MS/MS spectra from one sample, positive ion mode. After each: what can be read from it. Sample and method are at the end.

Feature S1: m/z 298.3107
strong (>30%): 298.3107 [C19H40NO+ precursor]
medium (5-30%): 139.0756 95.0862 [C7H11+] 195.1384 109.1017 [C8H13+]
weak (<5%): 117.1026 57.0708 [C4H9+] 121.1016 [C9H13+] 81.0706 [C6H9+] 281.1766 83.0862 [C6H11+] 97.1017 [C7H13+] 123.1172 [C9H15+] 58.0660 [C3H8N+] 107.0861 [C8H11+] 69.0707 [C5H9+] 135.1170 [C10H15+] 184.0997 93.0706 [C7H9+] 133.1018 125.0604 181.0861 67.0550 [C5H7+] 111.0808 [C7H11O+] 70.0659 [C4H8N+] 119.0860 123.0808 280.2635
ID: Tentative composition C19H40NO+. This scan alone may not settle the call. tR 3.8 min.

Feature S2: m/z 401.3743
strong (>30%): 340.3214 [C21H42NO2+ loss of C2H7NO] 322.3109 [C21H40NO+ loss of C2H9NO2]
medium (5-30%): 341.3247 339.3093 119.1183 [C5H15N2O+] 102.0919 [C5H12NO+] 323.3140
weak (<5%): 72.0816 338.3054
ID: Tentatively CCCCCCC(O)CCCCCCCCCCC(=O)NCCC[N+](C)(C)[O-] or a related isomer (C23H48N2O3, [M+H]+). Class: Fatty Acyls. tR 4.2 min.
Structure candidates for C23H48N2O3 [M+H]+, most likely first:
  CCCCCCC(O)CCCCCCCCCCC(=O)NCCC[N+](C)(C)[O-] (67%)
  none of these (33%)

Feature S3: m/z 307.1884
strong (>30%): 89.0604 307.1890 [C16H28NaO4+ precursor] 59.0500 [C3H7O+] 133.0862
medium (5-30%): 57.0707 [C4H9+] 71.0864 [C5H11+] 151.0969 [C6H15O4+] 107.0708 [C4H11O3+] 95.0863 [C7H11+] 109.1015 [C8H13+] 195.1232 290.1768 81.0705 [C6H9+] 289.2205 115.1124 [C7H15O+] 121.1013 [C9H13+] 69.0802 135.1174 [C10H15+] 83.0866 [C6H11+] 123.1176 [C9H15+] 130.0869 117.0917 [C6H13O2+] 69.0710 [C5H9+] 193.1235 [C12H17O2+] 97.1022 [C7H13+]
weak (<5%): 147.1177 [C11H15+] 149.1331 [C11H17+] 249.1846 [C14H26NaO2+ loss of C2H2O2]
ID: Tentative composition C16H28NaO4+. The call may need more than this one scan. tR 4.2 min.

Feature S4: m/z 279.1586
strong (>30%): 149.0236 [C8H5O3+] 219.0573
medium (5-30%): 279.1572 [C16H23O4+ precursor] 57.0708 [C4H9+] 150.0267
weak (<5%): 220.0605 192.1384 220.1335
ID: Tentatively Dibutyl phthalate, CCCCOC(=O)c1ccccc1C(=O)OCCCC or a related isomer (C16H22O4, [M+H]+). Class: Benzene and substituted derivatives. This scan alone may not settle the call. tR 3.8 min.
Structure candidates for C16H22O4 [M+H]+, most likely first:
  Dibutyl phthalate, CCCCOC(=O)c1ccccc1C(=O)OCCCC (56%)
  Diisobutyl phthalate, CC(C)COC(=O)c1ccccc1C(=O)OCC(C)C (6%)
  none of these (38%)

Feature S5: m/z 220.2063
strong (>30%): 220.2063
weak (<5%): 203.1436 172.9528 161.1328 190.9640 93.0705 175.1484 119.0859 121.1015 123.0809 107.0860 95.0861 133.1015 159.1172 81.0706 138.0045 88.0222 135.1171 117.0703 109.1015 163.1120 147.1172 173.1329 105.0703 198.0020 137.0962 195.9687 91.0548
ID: Tentative composition C15H26N+. tR 3.6 min.

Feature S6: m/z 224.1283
strong (>30%): 224.1284 [C12H18NO3+ precursor] 165.0550 [C9H9O3+ loss of C3H9N]
medium (5-30%): 121.0652 [C8H9O+] 93.0705 [C7H9+] 155.9749 200.9729 177.9567 58.0660 [C3H8N+] 156.9837 60.0817 [C3H10N+] 149.0236 79.0549 [C6H7+] 95.0861 [C7H11+]
weak (<5%): 166.0580 109.1017 [C8H13+] 174.9936 81.0706 [C6H9+] 178.9909 121.1014 [C9H13+] 85.0655 [C5H9O+] 123.0808 [C8H11O+] 83.0862 119.0495 153.9590 107.0861 201.9740 57.0707 69.0707
ID: Tentative composition C12H18NO3+. tR 4.0 min.

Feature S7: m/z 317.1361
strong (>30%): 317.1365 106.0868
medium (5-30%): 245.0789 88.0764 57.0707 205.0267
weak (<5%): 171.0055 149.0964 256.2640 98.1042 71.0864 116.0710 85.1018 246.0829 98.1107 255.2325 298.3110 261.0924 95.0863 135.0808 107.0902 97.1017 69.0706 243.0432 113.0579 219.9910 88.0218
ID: Tentative composition C16H22NaO5+. tR 4.1 min.

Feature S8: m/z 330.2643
strong (>30%): 72.0816 [C4H10N+]
medium (5-30%): 98.9847 330.2649 [C18H36NO4+ precursor] 285.2068 [C16H29O4+ loss of C2H7N] 90.0919 [C4H12NO+] 58.0660 [C3H8N+] 129.0550 [C6H9O3+]
weak (<5%): 173.0810 [C8H13O4+] 57.0708 147.0656 111.0446 269.2111 71.0864 76.0764 101.0603 73.0850 95.0860 312.2918 81.0707 84.0815 155.0711 109.1015 121.1016
ID: Tentative composition C18H36NO4+. tR 3.7 min.

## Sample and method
Organism: Mus musculus
Instrument: Q Exactive Plus
Strain: Neuro-2a
Material: cells
Treatment: imidacloprid
Study: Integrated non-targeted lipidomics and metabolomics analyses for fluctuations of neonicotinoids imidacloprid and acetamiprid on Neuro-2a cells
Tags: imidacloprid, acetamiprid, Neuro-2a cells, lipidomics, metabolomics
